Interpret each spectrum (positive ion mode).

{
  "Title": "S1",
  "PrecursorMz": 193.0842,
  "peakList": {"105.0313": [5, "C5H6NaO+ (C4H8O2 lost)"], "110.0702": 11, "113.0592": 9, "135.0474": 7, "135.0798": 10, "165.0744": 9, "168.9632": 9, "175.0722": [9, "C9H12NaO2+ (H2O lost)"], "175.1460": 5, "177.1601": 7, "193.0842": [100, "precursor"]}
}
Best ion formula, uncertain: C9H14NaO3+. A better scan would help confirm this. Confidence 0.83. Retention time: 148 s.

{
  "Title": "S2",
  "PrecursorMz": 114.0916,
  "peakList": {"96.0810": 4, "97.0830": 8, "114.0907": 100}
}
Best ion formula, uncertain: C6H12NO+. Retention time: 148 s.

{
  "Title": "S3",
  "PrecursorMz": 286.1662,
  "peakList": {"85.0413": 21, "86.0599": [20, "C4H8NO+"], "95.0259": 21, "102.0566": [21, "C4H8NO2+"], "102.0928": [21, "C5H12NO+"], "116.0582": 19, "123.1090": 21, "125.0700": 30, "126.0541": [24, "C6H8NO2+"], "137.0965": [20, "C9H13O+"], "139.0480": 26, "141.0915": [23, "C8H13O2+"], "144.0686": 48, "157.1082": 22, "171.0875": 21, "172.0597": [100, "C7H10NO4+"], "180.1387": [24, "C11H18NO+"], "202.1052": [24, "C9H16NO4+ (C5H8O lost)"], "240.1558": 23, "253.1886": 31, "267.1572": 36, "269.1367": [20, "C14H21O5+ (NH3 lost)"]}
}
Likely formula C14H23NO5 ([M+H]+, ion C14H24NO5+). Likely class: Carboxylic acids and derivatives. A better scan would help confirm this. Confidence 0.89. Retention time: 151 s.

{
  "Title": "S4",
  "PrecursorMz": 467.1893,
  "peakList": {"101.0612": [6, "C5H9O2+"], "139.0527": 5, "155.0829": 6, "165.0874": [6, "C8H14NaO2+"], "182.1194": 5, "227.0932": [6, "C11H15O5+"], "234.1791": 5, "251.1268": 5, "264.1127": 5, "265.1364": 5, "267.1149": 5, "283.1304": 6, "283.1580": 10, "295.1341": [5, "C19H19O3+"], "303.0900": 7, "342.0587": 6, "405.1776": 6, "428.2170": 6, "449.1788": [14, "C21H30NaO9+ (H2O lost)"], "450.1849": 5, "450.2296": 5, "467.1913": [100, "precursor"]}
}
[M+Na]+ of C21H32O10; probably dihydrophaseic acid 4-O-glucoside, CC(C=CC1(O)C2(C)COC1(C)CC(OC1OC(CO)C(O)C(O)C1O)C2)=CC(=O)O or a near isomer. Another ion of the same compound would help confirm this. Confidence 0.71. Retention time: 151 s.

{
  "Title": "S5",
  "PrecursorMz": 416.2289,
  "peakList": {"102.0909": [4, "C5H12NO+"], "115.0524": [5, "C9H7+"], "123.1171": [15, "C9H15+"], "129.0998": 4, "159.0625": 7, "176.0905": [4, "C7H14NO4+"], "183.0775": 4, "202.0843": 4, "202.1084": [13, "C9H16NO4+"], "203.1127": 5, "216.0754": 6, "216.1231": [57, "C10H18NO4+"], "217.1272": 8, "228.1059": [4, "C7H18NO7+"], "234.1427": 4, "242.1186": 4, "246.0623": [4, "C9H12NO7+"], "262.1037": 4, "302.1480": 4, "353.1640": 4, "386.9676": 5, "416.2270": [100, "precursor"]}
}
Likely formula C20H33NO8 ([M+H]+, ion C20H34NO8+). A better scan would help confirm this. Confidence 0.92. Retention time: 152 s.
Candidates for C20H33NO8 [M+H]+, with the chance of each: COC(=O)CCC(=O)OCCN1C(C)(C)CC(OC(=O)CCC(=O)O)CC1(C)C (in silico) 0.16 | other 0.84

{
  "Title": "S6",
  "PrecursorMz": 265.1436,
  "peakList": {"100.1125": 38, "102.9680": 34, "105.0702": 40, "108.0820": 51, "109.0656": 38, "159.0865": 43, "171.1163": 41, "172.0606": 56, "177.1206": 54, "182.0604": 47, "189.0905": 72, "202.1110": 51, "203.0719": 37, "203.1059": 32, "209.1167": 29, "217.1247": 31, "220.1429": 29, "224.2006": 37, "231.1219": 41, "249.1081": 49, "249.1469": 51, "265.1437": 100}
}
Best ion formula, uncertain: C15H21O4+. Some main peaks are unassigned, so the spectrum may be mixed. Retention time: 152 s.

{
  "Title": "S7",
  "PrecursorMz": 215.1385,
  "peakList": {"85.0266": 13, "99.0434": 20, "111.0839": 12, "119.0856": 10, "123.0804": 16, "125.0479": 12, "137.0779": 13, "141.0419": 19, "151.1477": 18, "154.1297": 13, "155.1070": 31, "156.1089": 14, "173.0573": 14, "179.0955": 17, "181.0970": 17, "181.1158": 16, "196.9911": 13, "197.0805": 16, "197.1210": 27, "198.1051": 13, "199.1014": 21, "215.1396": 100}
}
Composition C10H19N2O3+; not identified further. A better scan would help confirm this. Retention time: 152 s.

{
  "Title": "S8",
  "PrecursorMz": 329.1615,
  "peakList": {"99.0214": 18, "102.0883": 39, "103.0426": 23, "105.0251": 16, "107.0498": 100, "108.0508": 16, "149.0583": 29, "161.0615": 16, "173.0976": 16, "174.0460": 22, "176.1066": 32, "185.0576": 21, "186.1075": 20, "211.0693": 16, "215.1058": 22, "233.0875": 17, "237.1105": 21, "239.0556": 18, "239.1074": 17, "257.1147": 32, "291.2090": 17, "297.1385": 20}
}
Best ion formula, uncertain: C16H25O7+. A better scan would help confirm this. Retention time: 154 s.

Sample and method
Organism or sample type: Homo sapiens
Acquired on: maXis
Time: Week 11
Clinical group: healthy
Method: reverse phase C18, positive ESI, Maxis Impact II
Material: skin swab, upper back
Title: Lululemon clothes study
Keywords: clothes, beauty
MassIVE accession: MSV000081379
